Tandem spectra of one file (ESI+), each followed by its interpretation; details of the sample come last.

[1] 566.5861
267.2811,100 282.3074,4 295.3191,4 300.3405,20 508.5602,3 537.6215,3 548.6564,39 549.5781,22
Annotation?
Composition C37H76NO2+; not identified further. This scan alone may not settle the call. Much of the strong signal is not assigned to this ion. RT 64.4 min.

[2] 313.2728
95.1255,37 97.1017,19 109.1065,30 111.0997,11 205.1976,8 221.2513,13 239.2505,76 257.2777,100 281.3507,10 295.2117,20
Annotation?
Tentative composition C19H37O3+. This scan alone may not settle the call. Much of the strong signal is not assigned to this ion. RT 64.5 min.

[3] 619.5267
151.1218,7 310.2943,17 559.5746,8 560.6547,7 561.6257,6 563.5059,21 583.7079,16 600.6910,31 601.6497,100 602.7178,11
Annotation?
Likely inorganic or metal-containing ion. Estimated probability 0.65. RT 64.5 min.

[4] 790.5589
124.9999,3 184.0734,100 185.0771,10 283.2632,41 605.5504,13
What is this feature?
Ion C42H81NO10P+, likely [M+H]+ of C42H80NO10P; structure open. Class: Glycerophospholipids. Estimated probability 0.89. RT 64.5 min.
Peak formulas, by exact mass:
- 184.0734 C5H15NO4P+
- 283.2632 C18H35O2+
- 605.5504 C39H73O4+

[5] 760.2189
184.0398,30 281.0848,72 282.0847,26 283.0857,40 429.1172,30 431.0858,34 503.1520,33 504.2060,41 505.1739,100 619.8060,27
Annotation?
Likely siloxane background ion. This scan alone may not settle the call. Estimated probability 0.93. RT 64.6 min.

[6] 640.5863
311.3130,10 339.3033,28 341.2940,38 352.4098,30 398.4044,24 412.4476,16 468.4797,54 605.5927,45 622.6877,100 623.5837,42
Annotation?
Tentative composition C39H78NO5+. RT 64.6 min.

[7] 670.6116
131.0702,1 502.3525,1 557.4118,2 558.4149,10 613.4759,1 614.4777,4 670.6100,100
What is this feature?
Tentative composition C42H81NNaO3+. Another ion of the same compound would help confirm this. RT 64.7 min.

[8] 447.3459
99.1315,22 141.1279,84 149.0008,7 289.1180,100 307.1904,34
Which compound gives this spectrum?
Tentative composition C28H47O4+. Much of the strong signal is not assigned to this ion. RT 65.1 min.

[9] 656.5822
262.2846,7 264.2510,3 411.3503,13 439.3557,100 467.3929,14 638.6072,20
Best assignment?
Tentative composition C39H78NO6+. Much of the strong signal is not assigned to this ion. RT 65.1 min.

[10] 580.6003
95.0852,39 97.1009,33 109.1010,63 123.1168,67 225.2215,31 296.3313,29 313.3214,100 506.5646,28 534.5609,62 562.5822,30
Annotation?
Tentative composition C38H78NO2+. This scan alone may not settle the call. Estimated probability 0.69. RT 65.2 min.
Peak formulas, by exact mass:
- 95.0852 C7H11+
- 97.1009 C7H13+
- 109.1010 C8H13+
- 123.1168 C9H15+
- 225.2215 C15H29O+
- 296.3313 C20H42N+
- 506.5646 C35H72N+ (C3H6O2 lost)
- 534.5609 C36H72NO+ (C2H6O lost)

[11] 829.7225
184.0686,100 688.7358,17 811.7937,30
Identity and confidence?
Ion C48H97N2O8+, likely [M+NH4]+ of C48H93NO8; structure open. Estimated probability 0.82. RT 65.2 min.
Peak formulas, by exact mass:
- 688.7358 C47H94NO+

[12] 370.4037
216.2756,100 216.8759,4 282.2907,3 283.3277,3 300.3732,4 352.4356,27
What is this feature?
Tentative composition C24H52NO+. This scan alone may not settle the call. Much of the strong signal is not assigned to this ion. RT 65.4 min.

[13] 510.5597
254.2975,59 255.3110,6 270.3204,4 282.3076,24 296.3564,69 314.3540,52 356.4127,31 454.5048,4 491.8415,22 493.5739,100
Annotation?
Composition C34H72NO+; not identified further. This scan alone may not settle the call. RT 65.5 min.

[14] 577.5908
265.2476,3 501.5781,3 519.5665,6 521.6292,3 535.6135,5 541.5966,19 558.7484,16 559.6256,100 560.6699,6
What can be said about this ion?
Tentative composition C39H77O2+. This scan alone may not settle the call. RT 65.5 min.

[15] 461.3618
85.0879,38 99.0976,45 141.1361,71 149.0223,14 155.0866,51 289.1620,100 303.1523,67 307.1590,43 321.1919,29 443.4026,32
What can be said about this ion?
Composition C29H49O4+; not identified further. This scan alone may not settle the call. Much of the strong signal is not assigned to this ion. RT 65.5 min.

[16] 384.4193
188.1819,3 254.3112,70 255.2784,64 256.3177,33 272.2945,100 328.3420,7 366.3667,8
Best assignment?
Tentative composition C25H54NO+. RT 65.6 min.

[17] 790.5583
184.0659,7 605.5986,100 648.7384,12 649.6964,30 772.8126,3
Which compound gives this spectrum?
Tentative composition C42H81NO10P+. This scan alone may not settle the call. RT 65.7 min.

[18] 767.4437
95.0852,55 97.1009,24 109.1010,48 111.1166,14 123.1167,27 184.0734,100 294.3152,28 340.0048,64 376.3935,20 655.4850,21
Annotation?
Small ions: 123.1167 C9H15+, 111.1166 C8H15+, 109.1010 C8H13+, 97.1009 C7H13+, 95.0852 C7H11+. No formula scored well. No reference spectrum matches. RT 65.9 min.

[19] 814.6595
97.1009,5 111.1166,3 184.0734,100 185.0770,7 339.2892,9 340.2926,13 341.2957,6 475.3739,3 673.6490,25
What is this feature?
Tentatively the lipid PE O-42:3 (C47H90NO7P, [M+H]+). What was isolated is the M+2 isotope of that ion. Estimated probability 0.54. RT 65.9 min.

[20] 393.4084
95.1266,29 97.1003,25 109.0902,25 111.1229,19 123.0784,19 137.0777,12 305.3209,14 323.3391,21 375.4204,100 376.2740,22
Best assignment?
Composition C27H53O+; not identified further. This scan alone may not settle the call. Much of the strong signal is not assigned to this ion. RT 66.0 min.

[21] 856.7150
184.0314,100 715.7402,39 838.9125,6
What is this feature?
Ion C50H99NO7P+, likely [M+H]+ of C50H98NO7P; structure open. This scan alone may not settle the call. Estimated probability 0.76. RT 66.0 min.

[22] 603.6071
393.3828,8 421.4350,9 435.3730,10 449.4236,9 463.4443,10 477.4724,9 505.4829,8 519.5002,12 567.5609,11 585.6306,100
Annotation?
Tentative composition C41H79O2+. Another ion of the same compound would help confirm this. Much of the strong signal is not assigned to this ion. RT 66.3 min.

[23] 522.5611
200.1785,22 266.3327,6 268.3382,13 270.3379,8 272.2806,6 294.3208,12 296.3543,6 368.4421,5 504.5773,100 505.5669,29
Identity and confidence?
Tentative composition C35H72NO+. This scan alone may not settle the call. RT 66.3 min.

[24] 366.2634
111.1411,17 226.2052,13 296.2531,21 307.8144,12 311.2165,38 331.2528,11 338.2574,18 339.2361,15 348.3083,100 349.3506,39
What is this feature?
Tentative composition C21H36NO4+. Much of the strong signal is not assigned to this ion. RT 66.4 min.

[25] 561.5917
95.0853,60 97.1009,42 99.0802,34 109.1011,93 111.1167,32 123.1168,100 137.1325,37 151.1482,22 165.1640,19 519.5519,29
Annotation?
Small ions: 165.1640 C12H21+, 151.1482 C11H19+, 137.1325 C10H17+, 123.1168 C9H15+, 111.1167 C8H15+, 109.1011 C8H13+, 97.1009 C7H13+, 95.0853 C7H11+. No formula scored well. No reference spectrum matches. RT 66.4 min.

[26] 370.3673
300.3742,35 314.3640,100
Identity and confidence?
Tentative composition C23H48NO2+. RT 66.5 min.

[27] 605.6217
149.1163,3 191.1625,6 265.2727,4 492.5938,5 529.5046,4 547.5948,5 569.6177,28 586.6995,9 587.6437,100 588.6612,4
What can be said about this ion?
Likely inorganic or metal-containing ion. Estimated probability 0.65. RT 66.5 min.

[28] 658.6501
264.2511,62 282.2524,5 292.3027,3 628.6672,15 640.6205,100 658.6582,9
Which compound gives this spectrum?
Composition C44H84NO2+; not identified further. This scan alone may not settle the call. RT 66.5 min.

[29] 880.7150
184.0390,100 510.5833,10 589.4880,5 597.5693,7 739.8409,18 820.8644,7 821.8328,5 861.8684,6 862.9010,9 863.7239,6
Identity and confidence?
Tentatively the lipid PC O-44:4 (C52H98NO7P, [M+H]+). This scan alone may not settle the call. Estimated probability 0.69. RT 66.5 min.
Peak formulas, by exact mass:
- 184.0390 C11H6NO2+

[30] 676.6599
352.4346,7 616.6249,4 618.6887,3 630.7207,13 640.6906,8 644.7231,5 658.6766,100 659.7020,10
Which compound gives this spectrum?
Likely inorganic or metal-containing ion. Estimated probability 0.65. RT 66.6 min.

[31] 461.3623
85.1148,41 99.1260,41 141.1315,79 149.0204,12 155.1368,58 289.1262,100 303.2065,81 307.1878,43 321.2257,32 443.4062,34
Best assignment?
Composition C29H49O4+; not identified further. This scan alone may not settle the call. Much of the strong signal is not assigned to this ion. RT 66.6 min.

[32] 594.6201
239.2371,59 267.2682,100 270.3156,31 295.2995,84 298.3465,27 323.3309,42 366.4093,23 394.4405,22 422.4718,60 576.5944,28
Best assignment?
Candidate ion formulas, none certain: C39H80NO2+ 0.36. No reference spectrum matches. RT 66.7 min.

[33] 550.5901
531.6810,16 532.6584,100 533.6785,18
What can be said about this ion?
Tentative composition C37H76NO+. This scan alone may not settle the call. RT 67.0 min.

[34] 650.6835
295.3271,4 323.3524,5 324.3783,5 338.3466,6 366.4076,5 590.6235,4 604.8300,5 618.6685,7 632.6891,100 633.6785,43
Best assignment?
Likely inorganic or metal-containing ion. Estimated probability 0.65. RT 67.1 min.

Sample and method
Sample origin: Homo sapiens
Acquired on: LTQ Orbitrap Velos
Study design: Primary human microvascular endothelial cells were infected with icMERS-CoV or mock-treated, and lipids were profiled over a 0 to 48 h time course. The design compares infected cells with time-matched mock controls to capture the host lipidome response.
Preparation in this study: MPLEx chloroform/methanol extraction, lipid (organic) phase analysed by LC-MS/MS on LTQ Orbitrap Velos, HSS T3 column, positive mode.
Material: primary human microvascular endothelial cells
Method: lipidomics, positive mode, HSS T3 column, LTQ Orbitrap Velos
Time: 24 h
Treatment: icMERS-CoV infection
Extract: MPLEx chloroform phase (lipids)
Project: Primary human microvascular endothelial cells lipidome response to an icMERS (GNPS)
Keywords: omics, lipidomics, MERS-CoV
